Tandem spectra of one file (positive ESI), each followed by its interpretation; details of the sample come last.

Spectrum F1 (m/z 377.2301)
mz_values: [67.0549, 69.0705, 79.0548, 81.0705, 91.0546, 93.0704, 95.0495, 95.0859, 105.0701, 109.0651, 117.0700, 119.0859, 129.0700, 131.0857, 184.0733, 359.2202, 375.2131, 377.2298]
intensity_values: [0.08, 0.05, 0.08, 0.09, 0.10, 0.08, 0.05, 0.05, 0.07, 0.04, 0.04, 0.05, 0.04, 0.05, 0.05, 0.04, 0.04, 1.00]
Neutral losses: H2O to 359.2202. By mass alone: 131.0857 C10H11+, 129.0700 C10H9+, 119.0859 C9H11+, 117.0700 C9H9+, 109.0651 C7H9O+, 105.0701 C8H9+, 95.0859 C7H11+, 95.0495 C6H7O+, 93.0704 C7H9+, 91.0546 C7H7+, 81.0705 C6H9+, 79.0548 C6H7+, 69.0705 C5H9+, 67.0549 C5H7+. Commonly read as 91.0546 (benzyl or tropylium), though other structures fit. Eluted at 2.6 min.

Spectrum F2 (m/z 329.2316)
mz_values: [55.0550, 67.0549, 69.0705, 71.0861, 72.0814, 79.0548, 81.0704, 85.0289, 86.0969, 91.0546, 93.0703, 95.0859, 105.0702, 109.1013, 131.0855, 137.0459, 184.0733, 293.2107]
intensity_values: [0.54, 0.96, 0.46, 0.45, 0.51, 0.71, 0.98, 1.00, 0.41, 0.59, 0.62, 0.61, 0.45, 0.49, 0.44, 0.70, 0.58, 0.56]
Neutral losses: 2 H2O to 293.2107. By mass alone: 131.0855 C10H11+, 109.1013 C8H13+, 105.0702 C8H9+, 95.0859 C7H11+, 93.0703 C7H9+, 91.0546 C7H7+, 86.0969 C5H12N+, 85.0289 C4H5O2+, 81.0704 C6H9+, 79.0548 C6H7+, 72.0814 C4H10N+, 71.0861 C5H11+, 69.0705 C5H9+, 67.0549 C5H7+, 55.0550 C4H7+. Commonly read as 91.0546 (benzyl or tropylium), though other structures fit. Eluted at 2.6 min.

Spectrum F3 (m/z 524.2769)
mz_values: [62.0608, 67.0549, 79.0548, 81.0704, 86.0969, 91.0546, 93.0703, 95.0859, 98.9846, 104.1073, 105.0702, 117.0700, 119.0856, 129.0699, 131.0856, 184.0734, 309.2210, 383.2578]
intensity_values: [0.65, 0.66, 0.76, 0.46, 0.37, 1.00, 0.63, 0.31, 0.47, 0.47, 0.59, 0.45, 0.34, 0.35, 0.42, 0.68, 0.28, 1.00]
Neutral losses: C2H8NO4P to 383.2578. Tentative formulas, best first: C27H43NO7P+ 0.65. Top candidate: [M+H]+ of C27H42NO7P. If C27H43NO7P+: peaks explained: 131.0856 C10H11+, 129.0699 C10H9+, 119.0856 C9H11+, 117.0700 C9H9+, 105.0702 C8H9+, 104.1073 C5H14NO+, 98.9846 H4O4P+, 95.0859 C7H11+, 93.0703 C7H9+, 91.0546 C7H7+, 86.0969 C5H12N+, 81.0704 C6H9+, 79.0548 C6H7+, 67.0549 C5H7+, 62.0608 C2H8NO+. Eluted at 2.6 min.

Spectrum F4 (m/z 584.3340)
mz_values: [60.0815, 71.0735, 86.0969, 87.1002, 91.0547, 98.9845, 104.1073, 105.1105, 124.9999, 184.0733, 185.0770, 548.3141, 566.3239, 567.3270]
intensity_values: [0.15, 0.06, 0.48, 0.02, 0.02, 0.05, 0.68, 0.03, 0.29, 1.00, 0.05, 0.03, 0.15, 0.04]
Tentatively the lipid LPC 22:6;O (C30H50NO8P, [M+H]+). Eluted at 2.6 min.
Assigned peaks: 60.0815: C3H10N+; 86.0969: C5H12N+; 98.9845: H4O4P+; 104.1073: C5H14NO+; 124.9999: C2H6O4P+; 566.3239: C30H49NO7P+ (H2O lost)

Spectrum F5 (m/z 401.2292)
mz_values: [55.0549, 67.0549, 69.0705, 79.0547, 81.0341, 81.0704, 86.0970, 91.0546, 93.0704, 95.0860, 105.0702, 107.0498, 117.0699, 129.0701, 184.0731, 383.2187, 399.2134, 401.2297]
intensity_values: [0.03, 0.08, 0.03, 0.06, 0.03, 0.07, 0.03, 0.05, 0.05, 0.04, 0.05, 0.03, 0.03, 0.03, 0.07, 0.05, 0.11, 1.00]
By mass alone: 129.0701 C10H9+, 117.0699 C9H9+, 107.0498 C7H7O+, 105.0702 C8H9+, 95.0860 C7H11+, 93.0704 C7H9+, 91.0546 C7H7+, 86.0970 C5H12N+, 81.0704 C6H9+, 81.0341 C5H5O+, 79.0547 C6H7+, 69.0705 C5H9+, 67.0549 C5H7+, 55.0549 C4H7+. Commonly read as 91.0546 (benzyl or tropylium), though other structures fit. Tentative formulas, best first: C19H33N2O7+ 0.16. Eluted at 2.6 min.

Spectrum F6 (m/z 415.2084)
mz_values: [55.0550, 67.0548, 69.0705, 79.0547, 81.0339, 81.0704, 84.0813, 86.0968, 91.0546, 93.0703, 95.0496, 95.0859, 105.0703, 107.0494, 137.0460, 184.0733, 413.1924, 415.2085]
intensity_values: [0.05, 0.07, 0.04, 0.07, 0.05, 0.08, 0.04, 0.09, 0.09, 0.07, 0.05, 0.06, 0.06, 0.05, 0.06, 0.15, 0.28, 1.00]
By mass alone: 105.0703 C8H9+, 95.0859 C7H11+, 95.0496 C6H7O+, 93.0703 C7H9+, 91.0546 C7H7+, 86.0968 C5H12N+, 84.0813 C5H10N+, 81.0704 C6H9+, 81.0339 C5H5O+, 79.0547 C6H7+, 69.0705 C5H9+, 67.0548 C5H7+, 55.0550 C4H7+. Commonly read as 91.0546 (benzyl or tropylium), though other structures fit. Tentative formulas, best first: C19H31N2O8+ 0.13. Eluted at 2.6 min.

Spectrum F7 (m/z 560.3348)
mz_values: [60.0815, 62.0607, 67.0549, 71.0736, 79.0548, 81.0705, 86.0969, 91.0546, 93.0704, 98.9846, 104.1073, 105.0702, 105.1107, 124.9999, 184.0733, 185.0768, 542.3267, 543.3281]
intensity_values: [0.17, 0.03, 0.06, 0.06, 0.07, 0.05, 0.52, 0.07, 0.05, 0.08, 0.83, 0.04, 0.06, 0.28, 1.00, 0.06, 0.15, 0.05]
C28H51NO8P+; most likely C28H50NO8P as [M+H]+. No structure assigned. Class: Glycerophospholipids. Eluted at 2.6 min.
Assigned peaks: 60.0815: C3H10N+; 67.0549: C5H7+; 79.0548: C6H7+; 81.0705: C6H9+; 86.0969: C5H12N+; 91.0546: C7H7+; 93.0704: C7H9+; 98.9846: H4O4P+; 104.1073: C5H14NO+; 105.0702: C8H9+; 124.9999: C2H6O4P+; 542.3267: C28H49NO7P+ (H2O lost)

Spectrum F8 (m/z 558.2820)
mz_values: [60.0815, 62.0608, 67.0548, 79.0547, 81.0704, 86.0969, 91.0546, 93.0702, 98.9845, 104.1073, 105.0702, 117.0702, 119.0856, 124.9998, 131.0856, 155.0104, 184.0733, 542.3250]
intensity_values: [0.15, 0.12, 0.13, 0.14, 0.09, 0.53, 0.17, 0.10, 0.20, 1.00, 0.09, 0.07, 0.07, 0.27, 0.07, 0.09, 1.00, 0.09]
Tentative formulas, best first: C27H45NO9P+ 0.51. Top candidate: [M+H]+ of C27H44NO9P. If C27H45NO9P+: fragments: 155.0104 C3H8O5P+, 131.0856 C10H11+, 124.9998 C2H6O4P+, 119.0856 C9H11+, 117.0702 C9H9+, 105.0702 C8H9+, 104.1073 C5H14NO+, 98.9845 H4O4P+, 93.0702 C7H9+, 91.0546 C7H7+, 86.0969 C5H12N+, 81.0704 C6H9+, 79.0547 C6H7+, 67.0548 C5H7+, 62.0608 C2H8NO+, 60.0815 C3H10N+. Eluted at 2.6 min.

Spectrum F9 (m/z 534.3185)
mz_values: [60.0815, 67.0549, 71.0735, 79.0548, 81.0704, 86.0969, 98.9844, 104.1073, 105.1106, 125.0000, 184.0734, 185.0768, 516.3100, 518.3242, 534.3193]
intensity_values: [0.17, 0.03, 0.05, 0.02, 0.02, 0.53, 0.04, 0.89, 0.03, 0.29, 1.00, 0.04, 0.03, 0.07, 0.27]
Probably PC 18:2, C26H48NO8P, as [M+H]+. Eluted at 2.7 min.
Assigned peaks: 60.0815: C3H10N+; 86.0969: C5H12N+; 98.9844: H4O4P+; 104.1073: C5H14NO+; 125.0000: C2H6O4P+; 534.3193: C26H49NO8P+ precursor

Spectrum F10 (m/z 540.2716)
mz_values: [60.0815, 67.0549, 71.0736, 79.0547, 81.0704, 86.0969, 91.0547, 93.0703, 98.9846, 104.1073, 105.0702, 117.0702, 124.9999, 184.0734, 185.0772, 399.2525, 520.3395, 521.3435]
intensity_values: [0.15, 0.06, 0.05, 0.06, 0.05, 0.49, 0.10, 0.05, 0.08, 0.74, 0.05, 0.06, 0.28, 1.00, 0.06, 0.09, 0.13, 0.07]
Tentative formulas, best first: C27H43NO8P+ 0.69. Top candidate: [M+H]+ of C27H42NO8P. If C27H43NO8P+: assigned ions: 124.9999 C2H6O4P+, 117.0702 C9H9+, 105.0702 C8H9+, 104.1073 C5H14NO+, 98.9846 H4O4P+, 93.0703 C7H9+, 91.0547 C7H7+, 86.0969 C5H12N+, 81.0704 C6H9+, 79.0547 C6H7+, 67.0549 C5H7+, 60.0815 C3H10N+. Eluted at 2.7 min.

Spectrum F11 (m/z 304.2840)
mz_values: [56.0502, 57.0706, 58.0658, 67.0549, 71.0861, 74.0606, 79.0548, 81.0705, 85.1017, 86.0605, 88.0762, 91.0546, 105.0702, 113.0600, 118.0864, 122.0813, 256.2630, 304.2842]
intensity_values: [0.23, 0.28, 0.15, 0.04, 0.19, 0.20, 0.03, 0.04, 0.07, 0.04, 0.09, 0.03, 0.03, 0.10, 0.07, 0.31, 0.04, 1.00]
C17H38NO3+; most likely C17H37NO3 as [M+H]+. No structure assigned. Eluted at 2.7 min.
Assigned peaks: 56.0502: C3H6N+; 57.0706: C4H9+; 58.0658: C3H8N+; 67.0549: C5H7+; 71.0861: C5H11+; 74.0606: C3H8NO+; 79.0548: C6H7+; 81.0705: C6H9+; 85.1017: C6H13+; 86.0605: C4H8NO+; 88.0762: C4H10NO+; 91.0546: C7H7+; 105.0702: C8H9+ (C9H29NO3 lost); 113.0600: C6H9O2+ (C11H29NO lost); 118.0864: C5H12NO2+ (C12H26O lost); 122.0813: C4H12NO3+ (C13H26 lost); 256.2630: C16H34NO+ (CH4O2 lost); 304.2842: C17H38NO3+ precursor
Ranked candidates for C17H37NO3 [M+H]+: N,N-bis(2-hydroxyethyl)tridecan-1-amine oxide, CCCCCCCCCCCCC[N+]([O-])(CCO)CCO, p=0.49; none of these, p=0.51

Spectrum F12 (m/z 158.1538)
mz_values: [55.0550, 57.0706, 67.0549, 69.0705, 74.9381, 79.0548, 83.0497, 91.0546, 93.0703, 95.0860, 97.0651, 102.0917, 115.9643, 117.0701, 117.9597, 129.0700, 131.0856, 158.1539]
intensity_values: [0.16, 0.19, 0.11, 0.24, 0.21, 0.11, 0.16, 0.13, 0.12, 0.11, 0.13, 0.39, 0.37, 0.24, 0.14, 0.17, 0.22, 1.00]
Best ion formula, uncertain: C9H20NO+. Eluted at 2.7 min.

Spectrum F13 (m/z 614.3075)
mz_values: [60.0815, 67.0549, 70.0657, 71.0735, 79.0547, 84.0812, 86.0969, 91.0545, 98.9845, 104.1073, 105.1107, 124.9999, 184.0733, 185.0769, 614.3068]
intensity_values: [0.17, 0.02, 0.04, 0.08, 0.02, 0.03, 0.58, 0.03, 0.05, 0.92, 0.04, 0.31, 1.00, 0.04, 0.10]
Best ion formula, uncertain: C30H49NO10P+. Eluted at 2.7 min.
Assigned peaks: 60.0815: C3H10N+; 86.0969: C5H12N+; 98.9845: H4O4P+; 104.1073: C5H14NO+; 124.9999: C2H6O4P+; 614.3068: C30H49NO10P+ precursor

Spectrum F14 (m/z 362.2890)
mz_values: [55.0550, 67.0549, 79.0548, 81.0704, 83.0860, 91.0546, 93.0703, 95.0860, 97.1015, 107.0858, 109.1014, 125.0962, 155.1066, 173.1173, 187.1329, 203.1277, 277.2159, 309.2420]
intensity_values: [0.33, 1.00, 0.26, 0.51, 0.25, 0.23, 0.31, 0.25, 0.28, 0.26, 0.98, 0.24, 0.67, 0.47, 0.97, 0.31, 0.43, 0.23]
C19H40NO5+; most likely C19H36O5 as [M+NH4]+. No structure assigned. Class: Fatty Acyls. Eluted at 2.7 min.
Assigned peaks: 55.0550: C4H7+; 67.0549: C5H7+; 79.0548: C6H7+; 81.0704: C6H9+; 83.0860: C6H11+; 91.0546: C7H7+; 93.0703: C7H9+; 95.0860: C7H11+; 97.1015: C7H13+; 107.0858: C8H11+; 109.1014: C8H13+; 125.0962: C8H13O+; 155.1066: C9H15O2+; 173.1173: C9H17O3+ (C10H23NO2 lost); 187.1329: C10H19O3+ (C9H21NO2 lost); 203.1277: C10H19O4+ (C9H21NO lost); 277.2159: C18H29O2+ (CH11NO3 lost); 309.2420: C19H33O3+ (2 H2O + NH3 lost)

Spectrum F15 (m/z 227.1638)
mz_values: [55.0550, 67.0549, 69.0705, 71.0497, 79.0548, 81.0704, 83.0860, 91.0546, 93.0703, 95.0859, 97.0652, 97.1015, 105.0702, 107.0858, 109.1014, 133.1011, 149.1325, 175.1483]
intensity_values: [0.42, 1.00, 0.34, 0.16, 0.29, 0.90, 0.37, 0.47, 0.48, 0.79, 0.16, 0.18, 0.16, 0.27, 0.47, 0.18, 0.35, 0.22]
By mass alone: 149.1325 C11H17+, 109.1014 C8H13+, 107.0858 C8H11+, 97.1015 C7H13+, 97.0652 C6H9O+, 95.0859 C7H11+, 93.0703 C7H9+, 83.0860 C6H11+, 81.0704 C6H9+, 79.0548 C6H7+, 71.0497 C4H7O+, 69.0705 C5H9+, 67.0549 C5H7+, 55.0550 C4H7+. Eluted at 2.7 min.

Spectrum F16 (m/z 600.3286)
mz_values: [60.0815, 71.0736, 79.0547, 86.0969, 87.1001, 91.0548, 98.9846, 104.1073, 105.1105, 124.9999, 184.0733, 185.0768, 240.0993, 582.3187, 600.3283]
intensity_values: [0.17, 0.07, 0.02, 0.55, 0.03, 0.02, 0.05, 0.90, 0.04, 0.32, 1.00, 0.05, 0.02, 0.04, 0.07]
C30H51NO9P+; most likely C30H50NO9P as [M+H]+. No structure assigned. Class: Glycerophospholipids. Eluted at 2.7 min.
Assigned peaks: 60.0815: C3H10N+; 86.0969: C5H12N+; 98.9846: H4O4P+; 104.1073: C5H14NO+; 124.9999: C2H6O4P+; 600.3283: C30H51NO9P+ precursor

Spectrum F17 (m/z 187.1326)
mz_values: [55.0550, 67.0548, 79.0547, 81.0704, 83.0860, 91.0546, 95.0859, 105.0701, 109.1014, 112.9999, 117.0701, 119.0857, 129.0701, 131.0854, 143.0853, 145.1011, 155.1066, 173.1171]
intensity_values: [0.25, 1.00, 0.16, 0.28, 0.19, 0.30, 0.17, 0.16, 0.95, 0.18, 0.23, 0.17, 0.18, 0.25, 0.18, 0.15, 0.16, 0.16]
C10H19O3+; most likely C10H18O3 as [M+H]+. No structure assigned. Eluted at 2.7 min.
Assigned peaks: 55.0550: C4H7+ (C6H12O3 lost); 67.0548: C5H7+ (C5H12O3 lost); 79.0547: C6H7+ (C4H12O3 lost); 81.0704: C6H9+ (C4H10O3 lost); 83.0860: C6H11+ (C4H8O3 lost); 91.0546: C7H7+ (C3H12O3 lost); 95.0859: C7H11+ (C3H8O3 lost); 105.0701: C8H9+ (C2H10O3 lost); 109.1014: C8H13+ (C2H6O3 lost); 117.0701: C9H9+ (CH10O3 lost); 119.0857: C9H11+ (CH8O3 lost); 155.1066: C9H15O2+ (CH4O lost); 173.1171: C9H17O3+ (CH2 lost)

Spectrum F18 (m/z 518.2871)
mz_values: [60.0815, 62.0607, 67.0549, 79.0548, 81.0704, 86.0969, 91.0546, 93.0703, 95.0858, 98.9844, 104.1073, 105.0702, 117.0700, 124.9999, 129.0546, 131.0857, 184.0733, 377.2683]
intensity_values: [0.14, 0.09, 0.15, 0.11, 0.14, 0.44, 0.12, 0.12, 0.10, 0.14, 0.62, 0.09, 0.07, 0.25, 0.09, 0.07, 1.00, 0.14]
Best ion formula, uncertain: C23H46NNaO8P+. This ion alone may not settle the call. Eluted at 2.7 min.
Assigned peaks: 60.0815: C3H10N+; 62.0607: C2H8NO+; 67.0549: C5H7+; 79.0548: C6H7+; 81.0704: C6H9+; 86.0969: C5H12N+; 91.0546: C7H7+; 93.0703: C7H9+; 95.0858: C7H11+; 104.1073: C5H14NO+; 105.0702: C8H9+; 117.0700: C9H9+; 129.0546: C6H9O3+; 131.0857: C10H11+; 377.2683: C21H38NaO4+ (C2H8NO4P lost)

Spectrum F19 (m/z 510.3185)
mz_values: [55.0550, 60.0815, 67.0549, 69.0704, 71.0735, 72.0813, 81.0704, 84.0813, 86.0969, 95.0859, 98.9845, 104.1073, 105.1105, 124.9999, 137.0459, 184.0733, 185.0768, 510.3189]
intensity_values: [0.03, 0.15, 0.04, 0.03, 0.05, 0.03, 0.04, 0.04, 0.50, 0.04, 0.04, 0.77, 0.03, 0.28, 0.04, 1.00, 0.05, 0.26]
Tentatively the lipid LPC 16:1;O (C24H48NO8P, [M+H]+). Eluted at 2.7 min.
Assigned peaks: 60.0815: C3H10N+; 81.0704: C6H9+; 86.0969: C5H12N+; 98.9845: H4O4P+; 104.1073: C5H14NO+; 124.9999: C2H6O4P+; 510.3189: C24H49NO8P+ precursor

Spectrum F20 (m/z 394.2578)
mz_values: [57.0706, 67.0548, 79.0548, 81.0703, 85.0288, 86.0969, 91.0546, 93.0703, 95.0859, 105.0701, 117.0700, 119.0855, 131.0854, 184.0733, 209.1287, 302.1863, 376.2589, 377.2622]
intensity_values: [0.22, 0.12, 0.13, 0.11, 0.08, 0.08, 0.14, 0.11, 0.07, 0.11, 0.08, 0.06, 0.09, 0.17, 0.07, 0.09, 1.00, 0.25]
C22H36NO5+; most likely C22H32O5 as [M+NH4]+. No structure assigned. Some main peaks are unassigned, so the spectrum may be mixed. Eluted at 2.7 min.

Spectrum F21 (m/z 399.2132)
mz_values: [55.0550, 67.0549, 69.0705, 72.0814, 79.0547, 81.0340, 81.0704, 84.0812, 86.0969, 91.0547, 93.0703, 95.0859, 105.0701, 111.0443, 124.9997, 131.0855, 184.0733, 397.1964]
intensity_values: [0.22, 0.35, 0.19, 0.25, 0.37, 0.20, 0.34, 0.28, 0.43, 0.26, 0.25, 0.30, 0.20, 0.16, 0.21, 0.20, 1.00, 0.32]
By mass alone: 131.0855 C10H11+, 105.0701 C8H9+, 95.0859 C7H11+, 93.0703 C7H9+, 91.0547 C7H7+, 86.0969 C5H12N+, 84.0812 C5H10N+, 81.0704 C6H9+, 81.0340 C5H5O+, 79.0547 C6H7+, 72.0814 C4H10N+, 69.0705 C5H9+, 67.0549 C5H7+, 55.0550 C4H7+. Commonly read as 91.0547 (benzyl or tropylium), 84.0812 (lysine or pipecolate immonium), though other structures fit. Tentative formulas, best first: C19H31N2O7+ 0.40. Eluted at 2.7 min.

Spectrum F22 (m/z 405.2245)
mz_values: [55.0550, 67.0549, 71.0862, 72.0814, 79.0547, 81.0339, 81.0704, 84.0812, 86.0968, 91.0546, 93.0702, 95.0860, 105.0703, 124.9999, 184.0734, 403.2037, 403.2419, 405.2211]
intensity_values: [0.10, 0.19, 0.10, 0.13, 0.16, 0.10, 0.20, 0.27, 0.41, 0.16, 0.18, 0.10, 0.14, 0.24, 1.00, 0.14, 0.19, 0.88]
By mass alone: 105.0703 C8H9+, 95.0860 C7H11+, 93.0702 C7H9+, 91.0546 C7H7+, 86.0968 C5H12N+, 84.0812 C5H10N+, 81.0704 C6H9+, 81.0339 C5H5O+, 79.0547 C6H7+, 72.0814 C4H10N+, 71.0862 C5H11+, 67.0549 C5H7+, 55.0550 C4H7+. Commonly read as 91.0546 (benzyl or tropylium), 84.0812 (lysine or pipecolate immonium), though other structures fit. Eluted at 2.7 min.

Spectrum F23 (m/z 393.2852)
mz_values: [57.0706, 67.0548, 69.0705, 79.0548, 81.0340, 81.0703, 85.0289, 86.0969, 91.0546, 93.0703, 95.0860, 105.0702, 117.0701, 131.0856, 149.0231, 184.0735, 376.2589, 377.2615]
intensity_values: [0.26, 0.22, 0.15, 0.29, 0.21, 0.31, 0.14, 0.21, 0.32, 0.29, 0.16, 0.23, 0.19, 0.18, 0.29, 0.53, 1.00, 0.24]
Neutral losses: NH3 to 376.2589. By mass alone: 131.0856 C10H11+, 117.0701 C9H9+, 105.0702 C8H9+, 95.0860 C7H11+, 93.0703 C7H9+, 91.0546 C7H7+, 86.0969 C5H12N+, 85.0289 C4H5O2+, 81.0703 C6H9+, 81.0340 C5H5O+, 79.0548 C6H7+, 69.0705 C5H9+, 67.0548 C5H7+, 57.0706 C4H9+. Commonly read as 91.0546 (benzyl or tropylium), though other structures fit. Eluted at 2.8 min.

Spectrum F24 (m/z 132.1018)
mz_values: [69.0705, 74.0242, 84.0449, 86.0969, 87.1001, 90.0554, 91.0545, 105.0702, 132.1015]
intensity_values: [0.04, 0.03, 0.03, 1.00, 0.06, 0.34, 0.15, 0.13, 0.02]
Tentatively Leucine, CC(C)CC(N)C(=O)O or a related isomer (C6H13NO2, [M+H]+). Class: Carboxylic acids and derivatives. Eluted at 2.8 min.
Assigned peaks: 69.0705: C5H9+ (CH5NO2 lost); 86.0969: C5H12N+ (CH2O2 lost); 90.0554: C3H8NO2+ (C3H6 lost); 132.1015: C6H14NO2+ precursor
Ranked candidates for C6H13NO2 [M+H]+: Leucine, CC(C)CC(N)C(=O)O, p=0.64; Isoleucine, CCC(C)C(N)C(=O)O, p=0.05; none of these, p=0.31

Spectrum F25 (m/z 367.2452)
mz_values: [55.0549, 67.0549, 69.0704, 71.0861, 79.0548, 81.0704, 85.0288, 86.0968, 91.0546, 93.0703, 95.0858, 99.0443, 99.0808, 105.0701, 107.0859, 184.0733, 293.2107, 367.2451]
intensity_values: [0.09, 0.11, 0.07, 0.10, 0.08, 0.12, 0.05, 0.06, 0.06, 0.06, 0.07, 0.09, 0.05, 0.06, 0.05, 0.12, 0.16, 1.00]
By mass alone: 107.0859 C8H11+, 105.0701 C8H9+, 99.0808 C6H11O+, 99.0443 C5H7O2+, 95.0858 C7H11+, 93.0703 C7H9+, 91.0546 C7H7+, 86.0968 C5H12N+, 85.0288 C4H5O2+, 81.0704 C6H9+, 79.0548 C6H7+, 71.0861 C5H11+, 69.0704 C5H9+, 67.0549 C5H7+, 55.0549 C4H7+. Commonly read as 91.0546 (benzyl or tropylium), though other structures fit. Eluted at 2.8 min.

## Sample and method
Organism: Mus musculus
Instrument: Q Exactive
Study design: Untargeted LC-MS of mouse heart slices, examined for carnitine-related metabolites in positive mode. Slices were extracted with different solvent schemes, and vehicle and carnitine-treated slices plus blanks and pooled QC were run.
Sample: latitude and longitude as deposited: 35.19 N, 97.44 W; method: C8 column, positive mode, Q Exactive; treatment: carnitine; extract: methanol-water (1:1); material: heart slices
Title: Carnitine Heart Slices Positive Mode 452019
